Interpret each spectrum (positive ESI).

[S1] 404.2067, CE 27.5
91.0547 / 3
94.0419 / 3
103.0547 / 5 [C8H7+]
122.0366 / 8
123.0402 / 4
131.0492 / 8 [C9H7O+]
132.0525 / 5
137.0598 / 100 [C8H9O2+]
138.0631 / 54
148.0524 / 5
149.0566 / 4
151.0756 / 7 [C9H11O2+]
152.0789 / 4
163.0757 / 6 [C10H11O2+]
164.0793 / 4
166.0616 / 4
167.0667 / 3
175.0754 / 5 [C11H11O2+]
176.0824 / 11
177.0545 / 2
177.0871 / 7
179.0704 / 4 [C10H11O3+]
181.0859 / 43 [C10H13O3+]
182.0894 / 31
207.1021 / 11 [C12H15O3+]
208.1049 / 14
223.0967 / 3
267.1233 / 7 [C14H19O5+]
268.1262 / 10 [C21H16+•]
322.1157 / 3
326.1470 / 4
336.1310 / 9
337.1407 / 5
354.1416 / 9
368.1571 / 8
386.1680 / 30
Annotation: C22H30NO6+; most likely C22H26O6 as [M+NH4]+. No structure assigned. Confidence 0.79.

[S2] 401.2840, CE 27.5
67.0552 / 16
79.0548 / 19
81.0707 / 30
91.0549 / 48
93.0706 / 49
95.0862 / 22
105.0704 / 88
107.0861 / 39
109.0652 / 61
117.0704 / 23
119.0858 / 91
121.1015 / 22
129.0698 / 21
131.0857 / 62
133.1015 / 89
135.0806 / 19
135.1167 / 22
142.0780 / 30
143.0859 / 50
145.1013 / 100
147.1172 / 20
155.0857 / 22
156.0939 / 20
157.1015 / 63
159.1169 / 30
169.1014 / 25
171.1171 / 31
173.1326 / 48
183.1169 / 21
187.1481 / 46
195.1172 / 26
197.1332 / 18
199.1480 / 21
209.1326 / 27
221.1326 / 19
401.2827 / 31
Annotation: Candidate ion formulas, none certain: C29H37O+ (96% of fragment height); C21H41N2O3S+ (96% of fragment height). If C29H37O+: fragment formulas: 221.1326 C17H17+, 209.1326 C16H17+, 199.1480 C15H19+, 197.1332 C15H17+, 195.1172 C15H15+, 187.1481 C14H19+, 183.1169 C14H15+, 173.1326 C13H17+, 171.1171 C13H15+, 169.1014 C13H13+, 159.1169 C12H15+, 157.1015 C12H13+, 155.0857 C12H11+, 147.1172 C11H15+, 145.1013 C11H13+, 143.0859 C11H11+, 135.1167 C10H15+, 135.0806 C9H11O+, 133.1015 C10H13+, 131.0857 C10H11+, 129.0698 C10H9+, 121.1015 C9H13+, 119.0858 C9H11+, 117.0704 C9H9+, 109.0652 C7H9O+, 107.0861 C8H11+, 105.0704 C8H9+, 95.0862 C7H11+, 93.0706 C7H9+, 91.0549 C7H7+, 81.0707 C6H9+, 79.0548 C6H7+, 67.0552 C5H7+.

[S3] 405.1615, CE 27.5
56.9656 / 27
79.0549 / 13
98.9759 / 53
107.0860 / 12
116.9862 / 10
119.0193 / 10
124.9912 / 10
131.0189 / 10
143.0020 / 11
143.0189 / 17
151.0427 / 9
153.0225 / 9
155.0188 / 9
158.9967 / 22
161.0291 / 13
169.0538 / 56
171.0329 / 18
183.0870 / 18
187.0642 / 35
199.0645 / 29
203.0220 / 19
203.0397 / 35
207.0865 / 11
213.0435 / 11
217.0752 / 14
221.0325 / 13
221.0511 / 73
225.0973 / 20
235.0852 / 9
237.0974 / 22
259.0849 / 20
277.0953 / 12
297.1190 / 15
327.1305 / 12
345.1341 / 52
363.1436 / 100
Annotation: Low-mass fragments fit 107.0860 C8H11+, 79.0549 C6H7+.

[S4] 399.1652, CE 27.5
57.0344 / 7 [C3H5O+]
61.0292 / 3
69.0343 / 10 [C4H5O+]
81.0343 / 5 [C5H5O+]
85.0291 / 28 [C4H5O2+]
97.0290 / 8 [C5H5O2+]
99.0445 / 2
103.0547 / 47 [C8H7+]
105.0705 / 2
109.0291 / 4
127.0393 / 8 [C6H7O3+]
131.0493 / 100 [C9H7O+]
145.0497 / 4 [C6H9O4+]
148.0519 / 13 [C9H8O2+•]
161.0598 / 4 [C10H9O2+]
163.0755 / 55 [C10H11O2+]
201.0914 / 2
237.1126 / 2
399.1611 / 3 [precursor]
Annotation: [M+H-H2O]+ of C19H28O10; a weak lead is COc1cc(C=CCO)ccc1OC(CO)COC1OC(CO)C(O)C(O)C1O or something close to it. Confidence 0.50.
Candidates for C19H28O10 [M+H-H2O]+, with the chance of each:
  COc1cc(C=CCO)ccc1OC(CO)COC1OC(CO)C(O)C(O)C1O 0.14
  COc1cc(C=CCOC(CO)COC2OC(CO)C(O)C(O)C2O)ccc1O 0.04
  none of these 0.82

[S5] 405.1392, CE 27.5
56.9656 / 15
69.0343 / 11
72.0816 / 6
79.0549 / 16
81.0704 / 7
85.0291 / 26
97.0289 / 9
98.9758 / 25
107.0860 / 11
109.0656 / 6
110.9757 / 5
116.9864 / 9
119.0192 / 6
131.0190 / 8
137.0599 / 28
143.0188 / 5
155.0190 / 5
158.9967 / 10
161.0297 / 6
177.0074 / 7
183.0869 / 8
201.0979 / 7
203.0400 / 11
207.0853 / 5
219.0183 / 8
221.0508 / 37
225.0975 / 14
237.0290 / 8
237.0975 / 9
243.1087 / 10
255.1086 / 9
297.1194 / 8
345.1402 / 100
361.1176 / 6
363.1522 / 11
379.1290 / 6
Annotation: Tentative composition C17H25O11+.

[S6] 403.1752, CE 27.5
91.0548 / 2
94.0419 / 3
122.0366 / 9
131.0493 / 4
137.0598 / 100 [C8H9O2+]
148.0519 / 3
149.0598 / 2
151.0755 / 4 [C9H11O2+]
161.0598 / 3
163.0756 / 3
165.0547 / 3
166.0626 / 4
175.0756 / 5 [C11H11O2+]
176.0833 / 11 [C11H12O2+•]
177.0549 / 4
179.0705 / 4 [C10H11O3+]
181.0860 / 24 [C10H13O3+]
207.1017 / 15 [C12H15O3+]
267.1229 / 13 [C14H19O5+]
325.1432 / 5 [C20H21O4+]
335.1280 / 6 [C21H19O4+]
336.1351 / 2
353.1385 / 5 [C21H21O5+]
367.1540 / 4
385.1645 / 8 [C22H25O6+]
Annotation: C22H27O7+; most likely C22H26O7 as [M+H]+. No structure assigned. Likely class: Furanoid lignans. Confidence 1.00.
Candidates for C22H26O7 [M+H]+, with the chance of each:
  COc1cc(CC2C(=O)OCC2Cc2cc(OC)c(OC)c(OC)c2)ccc1O 0.28
  none of these 0.72

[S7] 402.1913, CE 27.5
56.9565 / 32
81.0704 / 54 [C6H9+]
91.0548 / 38 [C7H7+]
107.0495 / 44 [C7H7O+]
109.1019 / 40 [C8H13+]
127.0392 / 43 [C6H7O3+]
133.1015 / 38 [C10H13+]
137.0601 / 41 [C8H9O2+]
140.1617 / 30
167.0705 / 100 [C9H11O3+]
181.0866 / 79 [C10H13O3+]
182.0904 / 53
Annotation: Tentative composition C22H28NO6+. Confidence 0.72.

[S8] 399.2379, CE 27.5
55.0551 / 7 [C4H7+]
67.0550 / 17 [C5H7+]
69.0343 / 12 [C4H5O+]
69.0705 / 9 [C5H9+]
79.0549 / 23 [C6H7+]
81.0706 / 100 [C6H9+]
85.0290 / 23 [C4H5O2+]
91.0548 / 12 [C7H7+]
93.0705 / 33 [C7H9+]
95.0861 / 21 [C7H11+]
97.0288 / 8 [C5H5O2+]
105.0705 / 24 [C8H9+]
107.0860 / 22 [C8H11+]
109.0652 / 8 [C7H9O+]
109.1015 / 19 [C8H13+]
111.0804 / 7 [C7H11O+]
119.0860 / 21 [C9H11+]
121.1015 / 25 [C9H13+]
123.0807 / 9 [C8H11O+]
123.1168 / 13 [C9H15+]
127.0390 / 10 [C6H7O3+]
131.0855 / 10 [C10H11+]
133.1016 / 19 [C10H13+]
135.1168 / 9 [C10H15+]
145.1011 / 23 [C11H13+]
147.1169 / 7 [C11H15+]
149.1329 / 5 [C11H17+]
151.0753 / 10 [C9H11O2+]
151.1120 / 7 [C10H15O+]
159.1169 / 18 [C12H15+]
161.1325 / 7 [C12H17+]
163.1118 / 12 [C11H15O+]
201.1637 / 22 [C15H21+]
219.1749 / 14 [C15H23O+]
237.1489 / 21 [C14H21O3+]
355.0797 / 9
Annotation: C21H35O7+; most likely C21H34O7 as [M+H]+. No structure assigned. Confidence 0.74.

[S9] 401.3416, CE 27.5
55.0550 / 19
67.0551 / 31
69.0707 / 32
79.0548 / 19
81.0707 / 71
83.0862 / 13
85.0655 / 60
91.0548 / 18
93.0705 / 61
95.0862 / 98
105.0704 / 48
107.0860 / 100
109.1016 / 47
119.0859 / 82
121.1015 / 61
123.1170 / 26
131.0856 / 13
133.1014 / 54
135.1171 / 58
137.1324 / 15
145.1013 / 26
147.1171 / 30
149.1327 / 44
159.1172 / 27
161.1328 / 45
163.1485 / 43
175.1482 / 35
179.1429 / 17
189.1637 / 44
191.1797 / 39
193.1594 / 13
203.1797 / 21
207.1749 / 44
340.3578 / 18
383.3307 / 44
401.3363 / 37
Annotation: Neutral losses: H2O to 383.3307. Low-mass fragments fit 163.1485 C12H19+, 161.1328 C12H17+, 159.1172 C12H15+, 149.1327 C11H17+, 147.1171 C11H15+, 145.1013 C11H13+, 137.1324 C10H17+, 135.1171 C10H15+, 133.1014 C10H13+, 131.0856 C10H11+, 123.1170 C9H15+, 121.1015 C9H13+, 119.0859 C9H11+, 109.1016 C8H13+, 107.0860 C8H11+, 105.0704 C8H9+, 95.0862 C7H11+, 93.0705 C7H9+, 91.0548 C7H7+, 85.0655 C5H9O+, 83.0862 C6H11+, 79.0548 C6H7+. Commonly read as 91.0548 (benzyl or tropylium), though other structures fit.

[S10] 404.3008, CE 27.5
55.0550 / 25 [C4H7+]
57.0342 / 20 [C3H5O+]
67.0551 / 45 [C5H7+]
69.0706 / 18 [C5H9+]
71.0356 / 17
71.0863 / 23 [C5H11+]
79.0551 / 41 [C6H7+]
81.0706 / 58 [C6H9+]
83.0496 / 11 [C5H7O+]
83.0861 / 16 [C6H11+]
91.0548 / 27 [C7H7+]
93.0705 / 49 [C7H9+]
95.0861 / 26 [C7H11+]
97.0652 / 13 [C6H9O+]
99.0809 / 22 [C6H11O+]
105.0701 / 20 [C8H9+]
107.0859 / 22 [C8H11+]
119.0856 / 15 [C9H11+]
121.1013 / 14 [C9H13+]
125.0962 / 9 [C8H13O+]
133.1009 / 13 [C10H13+]
135.1167 / 12 [C10H15+]
137.0598 / 16 [C8H9O2+]
145.1014 / 9 [C11H13+]
149.1325 / 20 [C11H17+]
151.1119 / 13 [C10H15O+]
159.1170 / 18 [C12H15+]
161.1326 / 9 [C12H17+]
163.1115 / 9 [C11H15O+]
177.1277 / 21 [C12H17O+]
179.1425 / 10 [C12H19O+]
227.1288 / 11
259.2058 / 15 [C18H27O+]
269.1747 / 100
277.2160 / 16 [C18H29O2+]
351.2531 / 37 [C21H35O4+]
Annotation: C21H42NO6+; most likely C21H38O6 as [M+NH4]+. No structure assigned. Confidence 0.94.

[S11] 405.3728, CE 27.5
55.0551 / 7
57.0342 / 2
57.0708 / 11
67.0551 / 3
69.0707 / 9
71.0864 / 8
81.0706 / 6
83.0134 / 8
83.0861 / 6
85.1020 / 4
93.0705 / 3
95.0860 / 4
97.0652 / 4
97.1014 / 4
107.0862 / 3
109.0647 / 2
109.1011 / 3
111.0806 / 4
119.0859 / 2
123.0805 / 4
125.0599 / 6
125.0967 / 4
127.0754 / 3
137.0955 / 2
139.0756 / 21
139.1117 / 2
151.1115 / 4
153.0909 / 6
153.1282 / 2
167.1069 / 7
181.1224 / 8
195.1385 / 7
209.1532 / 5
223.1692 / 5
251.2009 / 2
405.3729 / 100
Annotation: Low-mass fragments fit 153.1282 C10H17O+, 139.1117 C9H15O+, 127.0754 C7H11O2+, 125.0967 C8H13O+, 125.0599 C7H9O2+, 123.0805 C8H11O+, 119.0859 C9H11+, 111.0806 C7H11O+, 109.1011 C8H13+, 109.0647 C7H9O+, 107.0862 C8H11+, 97.1014 C7H13+, 97.0652 C6H9O+, 95.0860 C7H11+, 93.0705 C7H9+, 83.0861 C6H11+, 83.0134 C4H3O2+, 81.0706 C6H9+.

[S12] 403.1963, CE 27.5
55.0552 / 13 [C4H7+]
67.0551 / 10 [C5H7+]
69.0344 / 17 [C4H5O+]
69.0707 / 24 [C5H9+]
79.0551 / 14 [C6H7+]
81.0342 / 16 [C5H5O+]
81.0706 / 41 [C6H9+]
83.0863 / 9 [C6H11+]
85.0291 / 18 [C4H5O2+]
87.0083 / 11 [C3H3O3+]
91.0550 / 13 [C7H7+]
93.0704 / 17 [C7H9+]
95.0497 / 11 [C6H7O+]
95.0861 / 17 [C7H11+]
97.0288 / 8 [C5H5O2+]
99.0811 / 10 [C6H11O+]
105.0704 / 19 [C8H9+]
107.0860 / 30 [C8H11+]
109.0288 / 11 [C6H5O2+]
111.1174 / 12 [C8H15+]
119.0859 / 11 [C9H11+]
121.1015 / 14 [C9H13+]
123.0445 / 11 [C7H7O2+]
127.0393 / 29 [C6H7O3+]
133.1014 / 100 [C10H13+]
135.0805 / 10 [C9H11O+]
137.0962 / 49 [C9H13O+]
147.1168 / 12 [C11H15+]
149.1327 / 21 [C11H17+]
161.1329 / 10 [C12H17+]
167.0703 / 17 [C9H11O3+]
173.1327 / 8 [C13H17+]
191.1432 / 50 [C13H19O+]
245.1538 / 15 [C16H21O2+]
263.1636 / 12
349.1648 / 8 [C19H25O6+]
Annotation: C19H31O9+; most likely C19H30O9 as [M+H]+. No structure assigned. Confidence 0.84.
Candidates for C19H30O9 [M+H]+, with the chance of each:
  C=CC(C)(CCC=C(C)C)OC1OC(COC(=O)CC(=O)O)C(O)C(O)C1O 0.08
  CC(C)=CCCC(C)=CCOC1OC(COC(=O)CC(=O)O)C(O)C(O)C1O 0.06
  none of these 0.86

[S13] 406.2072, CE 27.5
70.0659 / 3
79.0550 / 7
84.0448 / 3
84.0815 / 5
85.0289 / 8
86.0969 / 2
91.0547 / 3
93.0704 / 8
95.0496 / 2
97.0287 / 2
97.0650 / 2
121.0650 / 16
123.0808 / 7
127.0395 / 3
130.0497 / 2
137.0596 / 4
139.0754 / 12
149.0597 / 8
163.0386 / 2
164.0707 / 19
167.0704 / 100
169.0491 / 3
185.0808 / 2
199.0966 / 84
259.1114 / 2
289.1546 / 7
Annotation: Candidate ion formulas, none certain: C18H32NO9+ (80% of fragment height). If right, neutral C18H28O9, [M+NH4]+. If C18H32NO9+: main product ions: 199.0966 C10H15O4+, 167.0704 C9H11O3+, 164.0707 C9H10NO2+, 149.0597 C9H9O2+, 139.0754 C8H11O2+, 137.0596 C8H9O2+, 123.0808 C8H11O+, 121.0650 C8H9O+, 93.0704 C7H9+, 85.0289 C4H5O2+, 79.0550 C6H7+.

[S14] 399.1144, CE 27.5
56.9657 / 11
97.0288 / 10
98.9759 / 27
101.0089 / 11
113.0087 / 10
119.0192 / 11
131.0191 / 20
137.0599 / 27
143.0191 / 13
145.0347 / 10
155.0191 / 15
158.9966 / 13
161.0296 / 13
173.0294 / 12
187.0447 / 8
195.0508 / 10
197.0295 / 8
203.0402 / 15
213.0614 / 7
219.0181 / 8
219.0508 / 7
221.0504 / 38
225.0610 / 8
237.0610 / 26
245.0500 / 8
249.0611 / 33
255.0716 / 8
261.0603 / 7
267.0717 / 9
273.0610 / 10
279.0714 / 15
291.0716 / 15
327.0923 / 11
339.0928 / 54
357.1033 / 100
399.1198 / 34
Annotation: Neutral losses: C2H2O to 357.1033, C2H4O2 to 339.0928, C6H10O5 to 237.0610. Low-mass fragments fit 97.0288 C5H5O2+.

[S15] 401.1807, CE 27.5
55.0187 / 20 [C3H3O+]
67.0550 / 31 [C5H7+]
69.0343 / 61 [C4H5O+]
79.0550 / 37 [C6H7+]
81.0342 / 58 [C5H5O+]
81.0706 / 84 [C6H9+]
83.0498 / 18 [C5H7O+]
85.0291 / 40 [C4H5O2+]
87.0084 / 22 [C3H3O3+]
91.0548 / 36 [C7H7+]
93.0704 / 65 [C7H9+]
95.0498 / 39 [C6H7O+]
95.0861 / 23 [C7H11+]
97.0289 / 19 [C5H5O2+]
99.0446 / 20 [C5H7O2+]
105.0704 / 49 [C8H9+]
107.0494 / 17 [C7H7O+]
107.0860 / 52 [C8H11+]
109.0653 / 46 [C7H9O+]
109.1016 / 22 [C8H13+]
119.0859 / 96 [C9H11+]
121.1015 / 24 [C9H13+]
123.0443 / 100 [C7H7O2+]
133.1015 / 25 [C10H13+]
135.1172 / 37 [C10H15+]
143.0859 / 23 [C11H11+]
145.1012 / 45 [C11H13+]
151.0755 / 25 [C9H11O2+]
157.1013 / 25 [C12H13+]
159.1167 / 31 [C12H15+]
167.0708 / 23 [C9H11O3+]
179.0705 / 22 [C10H11O3+]
243.1382 / 18 [C16H19O2+]
261.1488 / 18 [C16H21O3+]
315.0844 / 17
383.1643 / 17
Annotation: C19H29O9+; most likely C19H28O9 as [M+H]+. No structure assigned. Confidence 0.87.

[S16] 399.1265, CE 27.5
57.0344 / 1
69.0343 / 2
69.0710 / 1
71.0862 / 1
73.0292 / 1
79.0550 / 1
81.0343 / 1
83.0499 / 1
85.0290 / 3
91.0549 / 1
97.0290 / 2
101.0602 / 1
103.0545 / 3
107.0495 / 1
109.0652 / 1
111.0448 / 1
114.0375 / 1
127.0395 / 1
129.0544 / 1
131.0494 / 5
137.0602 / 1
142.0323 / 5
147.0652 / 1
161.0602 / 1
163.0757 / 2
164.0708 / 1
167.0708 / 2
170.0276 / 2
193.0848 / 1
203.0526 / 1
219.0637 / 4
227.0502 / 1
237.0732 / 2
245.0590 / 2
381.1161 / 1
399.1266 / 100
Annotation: Neutral losses: H2O to 381.1161, C6H10O5 to 237.0732, C6H12O6 to 219.0637. Low-mass fragments fit 167.0708 C9H11O3+, 137.0602 C8H9O2+, 129.0544 C6H9O3+, 127.0395 C6H7O3+, 111.0448 C6H7O2+, 109.0652 C7H9O+, 107.0495 C7H7O+, 103.0545 C8H7+, 101.0602 C5H9O2+, 97.0290 C5H5O2+, 91.0549 C7H7+, 85.0290 C4H5O2+, 83.0499 C5H7O+. Commonly read as 91.0549 (benzyl or tropylium), though other structures fit.

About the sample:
Species named by the depositors: Forsythia viridissima
Mass spectrometer: Q Exactive
Study: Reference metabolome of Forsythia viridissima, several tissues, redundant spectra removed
